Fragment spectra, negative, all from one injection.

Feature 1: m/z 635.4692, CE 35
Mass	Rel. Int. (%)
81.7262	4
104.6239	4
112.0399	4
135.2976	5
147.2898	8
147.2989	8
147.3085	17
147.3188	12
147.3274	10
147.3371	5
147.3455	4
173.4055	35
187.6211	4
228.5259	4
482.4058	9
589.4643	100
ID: The ion is C37H64NO7-. What was isolated is the M+1 isotope of that ion. Confidence 0.96. Eluted at 6.2 min.

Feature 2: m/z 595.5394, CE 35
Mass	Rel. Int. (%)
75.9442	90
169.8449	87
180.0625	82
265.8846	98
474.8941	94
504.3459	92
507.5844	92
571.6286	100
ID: Reads as inorganic or metal-containing ion. Confidence 0.65. Eluted at 6.7 min.

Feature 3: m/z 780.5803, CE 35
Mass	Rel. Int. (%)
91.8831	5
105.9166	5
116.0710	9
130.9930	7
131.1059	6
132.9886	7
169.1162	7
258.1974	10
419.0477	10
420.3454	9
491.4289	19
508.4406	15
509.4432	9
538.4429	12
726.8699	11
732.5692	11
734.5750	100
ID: Precursor loses CH2O2 to 734.5750. No formula scored well. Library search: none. Eluted at 5.1 min.

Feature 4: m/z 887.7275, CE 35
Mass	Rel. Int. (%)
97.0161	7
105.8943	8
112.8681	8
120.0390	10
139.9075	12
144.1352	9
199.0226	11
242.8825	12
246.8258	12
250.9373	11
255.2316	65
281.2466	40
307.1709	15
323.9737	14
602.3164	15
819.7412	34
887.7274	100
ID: Best ion formula, uncertain: C53H100NaO8-. This ion alone may not settle the call. Confidence 0.54. Eluted at 10.9 min.
Fragment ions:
255.2316 = C16H31O2-
307.1709 = C21H23O2-
887.7274 = C53H100NaO8- precursor

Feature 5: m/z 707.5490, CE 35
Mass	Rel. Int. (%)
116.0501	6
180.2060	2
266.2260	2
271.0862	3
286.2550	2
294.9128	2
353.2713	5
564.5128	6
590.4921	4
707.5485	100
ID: Possibly a dimer of the ion at 353.2713. Formula candidates: C41H76N2O5P-, score 0.10. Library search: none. Eluted at 9.0 min.

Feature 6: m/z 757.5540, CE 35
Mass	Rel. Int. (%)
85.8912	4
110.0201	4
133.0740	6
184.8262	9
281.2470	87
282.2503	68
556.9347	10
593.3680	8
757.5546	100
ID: Ion C42H79NO8P-, likely [M-H]- of C42H80NO8P; structure open. Class: Glycerophospholipids. What was isolated is the M+1 isotope of that ion. Confidence 0.79. Eluted at 7.6 min.

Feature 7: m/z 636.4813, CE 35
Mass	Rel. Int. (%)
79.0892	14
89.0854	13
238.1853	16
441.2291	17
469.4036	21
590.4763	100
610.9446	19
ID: Best ion formula, uncertain: C37H64NO7-. What was isolated is the M+2 isotope of that ion. Confidence 0.55. Eluted at 6.1 min.

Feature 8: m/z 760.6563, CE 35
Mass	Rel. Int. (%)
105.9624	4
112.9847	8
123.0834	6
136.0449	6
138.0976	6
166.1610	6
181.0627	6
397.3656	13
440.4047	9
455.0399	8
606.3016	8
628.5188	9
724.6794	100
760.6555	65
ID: Precursor loses HCl to 724.6794. No formula scored well. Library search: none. Eluted at 10.7 min.

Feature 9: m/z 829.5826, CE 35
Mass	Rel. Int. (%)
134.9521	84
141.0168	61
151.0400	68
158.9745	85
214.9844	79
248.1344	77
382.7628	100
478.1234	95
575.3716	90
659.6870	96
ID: Best ion formula, uncertain: C47H82NaO10-. This ion alone may not settle the call. Much of the strong signal is not assigned to this ion. Eluted at 7.7 min.

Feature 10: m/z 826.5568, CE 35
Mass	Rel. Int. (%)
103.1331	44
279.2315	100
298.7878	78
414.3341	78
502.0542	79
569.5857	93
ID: A weak lead: PC 36:4, C44H80NO8P, [M+HCOO]-. Confidence 0.51. Eluted at 6.0 min.
Fragment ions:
279.2315 = C18H31O2-
414.3341 = C27H44NO2-
569.5857 = C37H77O3-

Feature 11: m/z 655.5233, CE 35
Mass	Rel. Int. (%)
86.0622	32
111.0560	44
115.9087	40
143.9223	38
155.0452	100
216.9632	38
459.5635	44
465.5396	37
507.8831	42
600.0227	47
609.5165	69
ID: Reads as inorganic or metal-containing ion. Confidence 0.65. Eluted at 5.9 min.

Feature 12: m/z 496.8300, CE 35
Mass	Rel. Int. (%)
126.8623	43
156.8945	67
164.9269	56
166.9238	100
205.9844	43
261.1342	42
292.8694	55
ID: Reads as inorganic or metal-containing ion. Confidence 0.65. Eluted at 14.9 min.

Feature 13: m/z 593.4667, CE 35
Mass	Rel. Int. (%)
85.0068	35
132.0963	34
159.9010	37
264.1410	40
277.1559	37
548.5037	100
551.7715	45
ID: Best ion formula, uncertain: C36H63O6-. What was isolated is the M+2 isotope of that ion. Eluted at 7.4 min.

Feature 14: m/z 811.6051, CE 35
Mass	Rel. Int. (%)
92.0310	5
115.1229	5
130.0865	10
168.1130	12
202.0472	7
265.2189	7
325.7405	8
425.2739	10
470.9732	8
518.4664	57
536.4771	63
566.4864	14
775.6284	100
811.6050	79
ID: Precursor loses HCl to 775.6284. No formula scored well. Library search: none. Eluted at 7.6 min.

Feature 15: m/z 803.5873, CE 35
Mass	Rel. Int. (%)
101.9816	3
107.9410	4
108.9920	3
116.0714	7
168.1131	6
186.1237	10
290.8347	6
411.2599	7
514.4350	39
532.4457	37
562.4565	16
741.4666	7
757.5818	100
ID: Precursor loses CH2O2 to 757.5818. No formula scored well. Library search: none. Eluted at 5.3 min.

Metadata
Source: Homo sapiens
Instrument: Obitrap ID-X Tribrid
Material: tibial bone
Decomposition stage: Skeletonised
Time: 834 days post-mortem
Method: HILIC, negative ESI, metabolomics
Clinical group: deceased body donor
Project: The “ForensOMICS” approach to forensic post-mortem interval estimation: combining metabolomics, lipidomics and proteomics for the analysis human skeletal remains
